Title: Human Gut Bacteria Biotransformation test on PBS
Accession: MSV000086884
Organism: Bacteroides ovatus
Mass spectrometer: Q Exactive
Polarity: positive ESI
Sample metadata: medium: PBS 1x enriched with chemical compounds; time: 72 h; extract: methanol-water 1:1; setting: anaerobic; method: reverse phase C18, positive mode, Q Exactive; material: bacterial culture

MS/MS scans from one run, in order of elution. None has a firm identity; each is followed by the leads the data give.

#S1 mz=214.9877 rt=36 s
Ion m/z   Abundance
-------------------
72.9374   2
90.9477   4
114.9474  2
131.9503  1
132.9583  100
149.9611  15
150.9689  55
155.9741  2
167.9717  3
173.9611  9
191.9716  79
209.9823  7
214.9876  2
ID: Likely inorganic or metal-containing ion. (p = 0.80)

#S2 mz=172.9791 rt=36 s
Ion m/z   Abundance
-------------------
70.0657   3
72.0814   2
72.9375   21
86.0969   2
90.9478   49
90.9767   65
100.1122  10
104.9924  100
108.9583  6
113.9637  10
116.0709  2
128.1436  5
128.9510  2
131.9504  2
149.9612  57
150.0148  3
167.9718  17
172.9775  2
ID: Unknown.

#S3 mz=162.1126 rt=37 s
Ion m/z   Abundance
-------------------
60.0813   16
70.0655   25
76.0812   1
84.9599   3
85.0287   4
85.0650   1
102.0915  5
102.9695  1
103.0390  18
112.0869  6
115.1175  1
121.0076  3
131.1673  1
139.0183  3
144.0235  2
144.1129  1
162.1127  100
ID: The ion is C7H16NO3+. This scan alone may not settle the call. (p = 0.98).
Fragment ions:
- m/z 162.1127 C7H16NO3+ precursor
- m/z 103.0390 C4H7O3+ (loss of C3H9N)
- m/z 102.0915 C5H12NO+ (loss of C2H4O2)
- m/z 85.0650 C5H9O+ (loss of C2H7NO2)
- m/z 85.0287 C4H5O2+ (loss of C3H11NO)
- m/z 70.0655 C4H8N+ (loss of C3H8O3)
- m/z 60.0813 C3H10N+

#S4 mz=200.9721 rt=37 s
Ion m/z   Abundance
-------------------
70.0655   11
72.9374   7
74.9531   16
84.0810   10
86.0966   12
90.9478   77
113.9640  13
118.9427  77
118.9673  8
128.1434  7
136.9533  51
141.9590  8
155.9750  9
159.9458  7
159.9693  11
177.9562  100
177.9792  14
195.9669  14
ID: Likely inorganic or metal-containing ion. (p = 0.80)

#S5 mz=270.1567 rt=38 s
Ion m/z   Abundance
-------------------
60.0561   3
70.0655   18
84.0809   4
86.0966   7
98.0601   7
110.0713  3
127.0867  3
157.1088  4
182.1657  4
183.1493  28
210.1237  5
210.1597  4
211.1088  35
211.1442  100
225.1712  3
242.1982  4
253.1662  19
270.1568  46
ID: Likely formula C11H19N5O3 ([M+H]+, ion C11H20N5O3+).

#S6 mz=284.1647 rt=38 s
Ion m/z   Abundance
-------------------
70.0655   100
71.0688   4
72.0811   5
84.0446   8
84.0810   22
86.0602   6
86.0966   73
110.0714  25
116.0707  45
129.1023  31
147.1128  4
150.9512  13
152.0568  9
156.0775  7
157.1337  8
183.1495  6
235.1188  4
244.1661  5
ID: Ion formula probably C18H22NO2+. The call may need more than this one scan. (p = 0.56).
Fragment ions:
- m/z 116.0707 C5H10NO2+
- m/z 86.0966 C5H12N+
- m/z 86.0602 C4H8NO+
- m/z 84.0810 C5H10N+
- m/z 84.0446 C4H6NO+
- m/z 72.0811 C4H10N+
- m/z 70.0655 C4H8N+

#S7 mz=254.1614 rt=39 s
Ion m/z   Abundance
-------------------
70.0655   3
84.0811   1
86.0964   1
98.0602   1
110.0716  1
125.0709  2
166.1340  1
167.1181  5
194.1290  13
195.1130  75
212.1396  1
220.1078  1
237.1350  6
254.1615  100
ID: [M+H]+ of C11H19N5O2; a weak lead is Verpacamide A, NC(N)=NCCCC1NC(=O)C2CCCN2C1=O or something close to it. Likely class: Carboxylic acids and derivatives. (p = 0.60).
Fragment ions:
- m/z 254.1615 C11H20N5O2+ precursor
- m/z 237.1350 C11H17N4O2+ (loss of NH3)
- m/z 195.1130 C10H15N2O2+ (loss of CH5N3)
- m/z 194.1290 C10H16N3O+ (loss of CH4N2O)
- m/z 167.1181 C9H15N2O+ (loss of C2H5N3O)
Chance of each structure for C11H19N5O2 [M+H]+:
- Verpacamide A, NC(N)=NCCCC1NC(=O)C2CCCN2C1=O (0.60)
- none of these (0.40)

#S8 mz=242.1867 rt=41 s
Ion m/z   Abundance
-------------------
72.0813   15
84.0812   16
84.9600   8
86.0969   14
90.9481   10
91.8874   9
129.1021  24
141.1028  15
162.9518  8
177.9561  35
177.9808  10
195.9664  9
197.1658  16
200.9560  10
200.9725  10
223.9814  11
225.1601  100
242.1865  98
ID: Ion formula probably C12H24N3O2+. (p = 0.79).
Fragment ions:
- m/z 242.1865 C12H24N3O2+ precursor
- m/z 225.1601 C12H21N2O2+ (loss of NH3)
- m/z 197.1658 C11H21N2O+ (loss of CH3NO)
- m/z 141.1028 C7H13N2O+
- m/z 129.1021 C6H13N2O+
- m/z 86.0969 C5H12N+
- m/z 84.0812 C5H10N+
- m/z 72.0813 C4H10N+
Chance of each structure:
- 3-(4-aminobutyl)-6-(2-methylpropyl)piperazine-2,5-dione, CC(C)CC1NC(=O)C(CCCCN)NC1=O as [M+H]+ (0.16)
- H-Lys-Leu-OH, CC(C)CC(NC(=O)C(N)CCCCN)C(=O)O as [M+H-H2O]+ (0.07)
- 3-(4-aminobutyl)-6-[(2S)-butan-2-yl]piperazine-2,5-dione, CCC(C)C1NC(=O)C(CCCCN)NC1=O as [M+H]+ (in silico) (0.03)
- none of these (0.74)

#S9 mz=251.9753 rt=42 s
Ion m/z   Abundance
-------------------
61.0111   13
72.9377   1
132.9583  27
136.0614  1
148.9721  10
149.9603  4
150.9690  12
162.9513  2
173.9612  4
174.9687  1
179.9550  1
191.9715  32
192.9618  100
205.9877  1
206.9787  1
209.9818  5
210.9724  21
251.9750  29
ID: Likely inorganic or metal-containing ion. (p = 0.80)

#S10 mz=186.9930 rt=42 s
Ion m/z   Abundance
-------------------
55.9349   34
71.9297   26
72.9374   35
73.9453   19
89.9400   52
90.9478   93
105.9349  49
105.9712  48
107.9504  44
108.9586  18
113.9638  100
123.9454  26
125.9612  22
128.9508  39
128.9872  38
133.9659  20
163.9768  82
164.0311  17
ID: Likely inorganic or metal-containing ion. (p = 0.80)

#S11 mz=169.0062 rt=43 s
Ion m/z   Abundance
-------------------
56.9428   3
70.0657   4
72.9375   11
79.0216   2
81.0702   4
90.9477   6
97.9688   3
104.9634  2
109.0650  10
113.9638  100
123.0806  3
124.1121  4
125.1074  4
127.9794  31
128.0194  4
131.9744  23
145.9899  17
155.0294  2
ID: Probably not a sample metabolite as such: iron adduct ion, FeC5H9N2O+. (p = 0.93)

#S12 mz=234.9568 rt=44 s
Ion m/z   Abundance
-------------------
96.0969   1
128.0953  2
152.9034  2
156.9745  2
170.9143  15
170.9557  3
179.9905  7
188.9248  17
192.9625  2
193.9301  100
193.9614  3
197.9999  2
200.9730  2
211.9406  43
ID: Likely inorganic or metal-containing ion. (p = 0.80)

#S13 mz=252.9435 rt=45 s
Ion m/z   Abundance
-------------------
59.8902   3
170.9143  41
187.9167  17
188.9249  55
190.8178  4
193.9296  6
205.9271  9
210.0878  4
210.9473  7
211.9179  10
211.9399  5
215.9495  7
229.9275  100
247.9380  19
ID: Likely inorganic or metal-containing ion. (p = 0.80)

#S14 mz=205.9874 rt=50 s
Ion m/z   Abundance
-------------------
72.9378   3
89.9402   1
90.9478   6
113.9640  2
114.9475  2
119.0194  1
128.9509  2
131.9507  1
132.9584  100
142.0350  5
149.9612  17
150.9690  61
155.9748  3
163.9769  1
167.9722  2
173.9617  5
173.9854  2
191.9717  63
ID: Likely inorganic or metal-containing ion. (p = 0.80)

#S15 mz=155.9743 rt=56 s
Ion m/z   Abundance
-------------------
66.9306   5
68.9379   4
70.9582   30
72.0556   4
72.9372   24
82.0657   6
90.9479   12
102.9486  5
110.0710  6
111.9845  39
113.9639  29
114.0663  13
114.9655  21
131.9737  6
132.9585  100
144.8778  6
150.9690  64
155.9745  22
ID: Likely inorganic or metal-containing ion. (p = 0.80)
